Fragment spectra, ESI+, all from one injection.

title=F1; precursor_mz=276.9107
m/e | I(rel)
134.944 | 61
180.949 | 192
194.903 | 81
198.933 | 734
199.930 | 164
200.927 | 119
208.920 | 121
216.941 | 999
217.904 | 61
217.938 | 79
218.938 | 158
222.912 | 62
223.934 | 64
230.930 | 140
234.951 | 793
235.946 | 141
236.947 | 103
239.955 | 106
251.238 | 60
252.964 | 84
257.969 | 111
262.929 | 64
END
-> Reads as inorganic or metal-containing ion. Confidence 0.80. Eluted at 55.5 min.

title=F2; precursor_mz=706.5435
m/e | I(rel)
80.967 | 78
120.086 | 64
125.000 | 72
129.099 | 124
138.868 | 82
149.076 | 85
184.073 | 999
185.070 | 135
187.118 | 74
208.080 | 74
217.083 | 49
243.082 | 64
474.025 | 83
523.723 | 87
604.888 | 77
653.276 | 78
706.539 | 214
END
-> Likely the lipid PC 30:0 (C38H76NO8P, [M+H]+). Confidence 0.77. Eluted at 56.3 min.
Peak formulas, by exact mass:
  706.539 C38H77NO8P+ (precursor)
  217.083 C6H18O6P+
  184.073 C5H15NO4P+
  125.000 C2H6O4P+

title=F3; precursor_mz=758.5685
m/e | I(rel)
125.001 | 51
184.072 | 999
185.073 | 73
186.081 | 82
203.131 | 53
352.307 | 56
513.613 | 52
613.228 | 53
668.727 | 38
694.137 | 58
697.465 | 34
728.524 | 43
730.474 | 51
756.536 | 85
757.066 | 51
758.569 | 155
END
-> Ion formula probably C42H81NO8P+. This spectrum alone may not be enough to confirm it. Confidence 0.50. Eluted at 57.2 min.
Peak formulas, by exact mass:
  758.569 C42H81NO8P+ (precursor)
  728.524 C40H75NO8P+ loss of C2H6
  184.072 C5H15NO4P+
  125.001 C2H6O4P+

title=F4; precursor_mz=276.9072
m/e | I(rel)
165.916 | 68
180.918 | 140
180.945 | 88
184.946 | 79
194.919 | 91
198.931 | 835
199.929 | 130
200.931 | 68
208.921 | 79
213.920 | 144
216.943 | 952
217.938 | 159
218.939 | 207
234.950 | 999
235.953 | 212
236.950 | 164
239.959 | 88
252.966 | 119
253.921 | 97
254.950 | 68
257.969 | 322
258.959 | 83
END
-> Reads as inorganic or metal-containing ion. This scan alone may not settle the call. Confidence 0.78. Eluted at 54.9 min.

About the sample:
Sample origin: Homo sapiens
Instrument: maXis
Study design: Metabolomics of human cystic fibrosis lung tissue samples analysed by mass spectrometry.
Method: maXis instrument
Material: lung tissue
Clinical group: cystic fibrosis
Project: CysticFibrosis LungTissue
Keywords: Cysticn Fibrosis, lung
